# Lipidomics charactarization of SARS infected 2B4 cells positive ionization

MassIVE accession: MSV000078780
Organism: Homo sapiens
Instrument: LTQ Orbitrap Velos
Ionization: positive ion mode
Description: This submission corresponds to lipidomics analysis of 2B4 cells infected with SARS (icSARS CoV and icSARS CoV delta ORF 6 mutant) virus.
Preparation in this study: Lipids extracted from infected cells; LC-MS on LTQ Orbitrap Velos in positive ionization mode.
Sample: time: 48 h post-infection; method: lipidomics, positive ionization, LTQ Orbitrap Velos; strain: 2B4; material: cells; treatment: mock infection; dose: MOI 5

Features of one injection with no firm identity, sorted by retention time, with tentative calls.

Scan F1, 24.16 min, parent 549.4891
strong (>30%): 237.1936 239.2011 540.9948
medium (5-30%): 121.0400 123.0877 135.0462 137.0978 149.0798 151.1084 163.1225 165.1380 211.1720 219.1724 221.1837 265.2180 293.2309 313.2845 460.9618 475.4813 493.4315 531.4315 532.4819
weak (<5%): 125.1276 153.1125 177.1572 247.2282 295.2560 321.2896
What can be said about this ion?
Low-mass fragments fit 165.1380 C10H17N2+, 163.1225 C10H15N2+.

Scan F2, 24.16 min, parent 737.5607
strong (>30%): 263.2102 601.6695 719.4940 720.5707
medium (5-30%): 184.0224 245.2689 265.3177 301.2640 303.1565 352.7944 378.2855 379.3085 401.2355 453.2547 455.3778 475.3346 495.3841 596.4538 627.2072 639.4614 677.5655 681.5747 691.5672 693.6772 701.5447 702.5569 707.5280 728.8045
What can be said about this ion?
Ion formula probably C42H78N2O6P+. This scan alone may not settle the call.

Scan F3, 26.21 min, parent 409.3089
strong (>30%): 241.1218 [C16H17O2+] 297.1844 [C20H25O2+] 353.2465 [C24H33O2+ (loss of C4H8)] 409.3090 [precursor]
medium (5-30%): 257.1529 [C17H21O2+] 325.2522 [C23H33O+ (loss of C5H8O)] 335.2364 [C24H31O+ (loss of C4H10O)]
weak (<5%): 109.1011 165.1267 211.1112 239.1423 267.1747 269.1923 271.2067 279.1721 323.2346 339.2339 339.2664 352.2388 381.3155 392.3632
Annotation?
C28H41O2+; most likely C28H40O2 as [M+H]+. No structure assigned.
Chance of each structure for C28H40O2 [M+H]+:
0.37 CC(C)(C)C1=CC(=C2C=C(C(C)(C)C)C(=O)C(C(C)(C)C)=C2)C=C(C(C)(C)C)C1=O
0.08 CCC(C)C1=CC(=C2C=C(C(C)CC)C(=O)C(C(C)CC)=C2)C=C(C(C)CC)C1=O
0.04 CCCCC1=CC(=C2C=C(CCCC)C(=O)C(CCCC)=C2)C=C(CCCC)C1=O
0.03 CC(C)(C)C1=CC(=C2C=C(C(C)(C)C)C=C(C(C)(C)C)C2=O)C(=O)C(C(C)(C)C)=C1
0.48 other

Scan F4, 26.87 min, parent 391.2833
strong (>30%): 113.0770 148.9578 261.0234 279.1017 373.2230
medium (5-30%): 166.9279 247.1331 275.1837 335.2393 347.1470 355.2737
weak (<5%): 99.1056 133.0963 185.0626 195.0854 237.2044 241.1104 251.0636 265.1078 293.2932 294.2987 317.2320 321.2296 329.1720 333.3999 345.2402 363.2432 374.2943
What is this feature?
Ion formula probably C24H39O4+. Much of the strong signal is not assigned to this ion.

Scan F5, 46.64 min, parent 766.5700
strong (>30%): 625.5721 707.5353 [C42H76O6P+ (loss of C2H5NO)]
medium (5-30%): 184.0167 379.2912 723.5458
weak (<5%): 378.2933 380.2766 387.2741 388.2880 389.3733 526.3897 561.6369 583.5473 708.2287 748.5818
Which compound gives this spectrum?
Ion formula probably C44H81NO7P+. Class: Glycerophospholipids. This scan alone may not settle the call.

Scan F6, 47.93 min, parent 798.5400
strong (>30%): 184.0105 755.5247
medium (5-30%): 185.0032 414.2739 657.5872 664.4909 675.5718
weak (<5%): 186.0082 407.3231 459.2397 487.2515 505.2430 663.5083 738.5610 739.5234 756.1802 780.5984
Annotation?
Ion formula probably C45H78NNaO7P+. This scan alone may not settle the call.

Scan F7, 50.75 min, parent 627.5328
strong (>30%): 95.0854 [C7H11+] 109.1010 [C8H13+] 119.0853 [C9H11+] 341.3041 [C21H41O3+] 515.3634
medium (5-30%): 91.0541 [C7H7+] 93.0698 [C7H9+] 97.1011 [C7H13+] 105.0698 [C8H9+] 107.0853 [C8H11+] 111.1167 [C8H15+] 117.0698 [C9H9+] 121.1011 [C9H13+] 123.1166 [C9H15+] 129.0694 [C10H9+] 131.0853 [C10H11+] 133.1008 [C10H13+] 135.1165 [C10H15+] 145.1009 [C11H13+] 147.1166 [C11H15+] 157.1011 [C12H13+] 161.1322 [C12H17+] 171.1162 [C13H15+] 203.1791 [C15H23+] 395.3137 [C24H43O4+] 459.3012 571.4258 627.5323 [precursor]
Identity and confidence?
Ion formula C41H71O4+; adduct and structure open.

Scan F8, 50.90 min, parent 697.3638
strong (>30%): 323.3036 [C18H40N2NaO+] 680.3528
medium (5-30%): 305.2931 [C18H38N2Na+] 340.0052 679.4645
Identity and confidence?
Ion formula probably C36H54N2NaO10+.

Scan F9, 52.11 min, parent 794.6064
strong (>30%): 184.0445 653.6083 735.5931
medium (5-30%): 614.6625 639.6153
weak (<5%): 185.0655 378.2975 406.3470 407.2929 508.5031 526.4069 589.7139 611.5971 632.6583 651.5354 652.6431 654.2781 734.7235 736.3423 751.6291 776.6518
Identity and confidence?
Ion formula probably C46H85NO7P+.

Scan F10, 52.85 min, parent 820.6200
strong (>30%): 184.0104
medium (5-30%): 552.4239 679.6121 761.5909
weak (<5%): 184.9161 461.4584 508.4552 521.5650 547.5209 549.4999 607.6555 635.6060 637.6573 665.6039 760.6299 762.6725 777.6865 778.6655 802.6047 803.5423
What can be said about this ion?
Ion formula probably C46H88NNaO7P+. This ion alone may not settle the call.

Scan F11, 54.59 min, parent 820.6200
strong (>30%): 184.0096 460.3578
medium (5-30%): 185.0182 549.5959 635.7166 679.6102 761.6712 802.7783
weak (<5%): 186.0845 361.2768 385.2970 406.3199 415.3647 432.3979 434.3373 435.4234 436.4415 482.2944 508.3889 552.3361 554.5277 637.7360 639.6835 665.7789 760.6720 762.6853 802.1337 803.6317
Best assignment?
Ion formula probably C48H87NO7P+. Much of the strong signal is not assigned to this ion.

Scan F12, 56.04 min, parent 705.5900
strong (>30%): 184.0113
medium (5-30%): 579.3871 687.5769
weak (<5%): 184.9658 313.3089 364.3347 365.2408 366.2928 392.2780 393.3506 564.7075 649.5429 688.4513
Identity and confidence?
Ion formula probably C39H82N2O6P+. This scan alone may not settle the call.

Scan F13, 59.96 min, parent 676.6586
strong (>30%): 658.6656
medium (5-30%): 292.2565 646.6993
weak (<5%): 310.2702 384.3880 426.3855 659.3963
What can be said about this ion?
Ion formula probably C44H86NO3+. Much of the strong signal is not assigned to this ion.

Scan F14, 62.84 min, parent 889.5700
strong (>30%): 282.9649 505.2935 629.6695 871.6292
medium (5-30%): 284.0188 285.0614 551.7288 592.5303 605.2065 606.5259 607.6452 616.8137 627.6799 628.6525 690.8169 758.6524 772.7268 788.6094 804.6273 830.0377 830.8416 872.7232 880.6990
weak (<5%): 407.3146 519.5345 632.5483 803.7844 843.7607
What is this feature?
Ion formula probably C45H85NaO13P+. The selected precursor is its M+2 isotope peak.

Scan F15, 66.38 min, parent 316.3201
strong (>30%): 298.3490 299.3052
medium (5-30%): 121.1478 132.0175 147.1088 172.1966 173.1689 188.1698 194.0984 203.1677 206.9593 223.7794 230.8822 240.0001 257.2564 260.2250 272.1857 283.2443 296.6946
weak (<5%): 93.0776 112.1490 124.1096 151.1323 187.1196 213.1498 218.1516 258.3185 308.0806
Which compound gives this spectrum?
Ion formula probably C19H42NO2+.

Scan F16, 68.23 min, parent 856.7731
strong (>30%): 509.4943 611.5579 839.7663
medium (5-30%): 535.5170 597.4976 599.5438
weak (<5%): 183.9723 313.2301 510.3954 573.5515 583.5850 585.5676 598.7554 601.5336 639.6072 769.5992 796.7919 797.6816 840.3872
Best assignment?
Ion formula probably C55H102NO5+.

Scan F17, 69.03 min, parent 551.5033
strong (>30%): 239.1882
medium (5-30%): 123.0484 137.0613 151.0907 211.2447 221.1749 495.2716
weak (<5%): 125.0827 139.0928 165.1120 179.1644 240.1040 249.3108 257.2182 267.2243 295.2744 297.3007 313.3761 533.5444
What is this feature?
Ion formula C35H67O4+; adduct and structure open. This scan alone may not settle the call.

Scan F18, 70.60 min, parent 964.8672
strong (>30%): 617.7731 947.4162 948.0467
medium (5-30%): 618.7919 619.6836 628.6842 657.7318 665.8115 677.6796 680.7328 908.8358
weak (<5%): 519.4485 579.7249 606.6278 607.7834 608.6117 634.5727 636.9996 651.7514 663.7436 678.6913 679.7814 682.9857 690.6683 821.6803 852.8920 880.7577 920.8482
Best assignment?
Ion formula probably C63H114NO5+. This ion alone may not settle the call. Much of the strong signal is not assigned to this ion.

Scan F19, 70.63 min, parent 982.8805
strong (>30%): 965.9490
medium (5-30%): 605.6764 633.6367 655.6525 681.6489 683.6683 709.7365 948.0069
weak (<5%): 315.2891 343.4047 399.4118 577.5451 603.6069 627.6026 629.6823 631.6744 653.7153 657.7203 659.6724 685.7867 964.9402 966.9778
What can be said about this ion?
Ion formula probably C63H116NO6+. This scan alone may not settle the call. Much of the strong signal is not assigned to this ion.
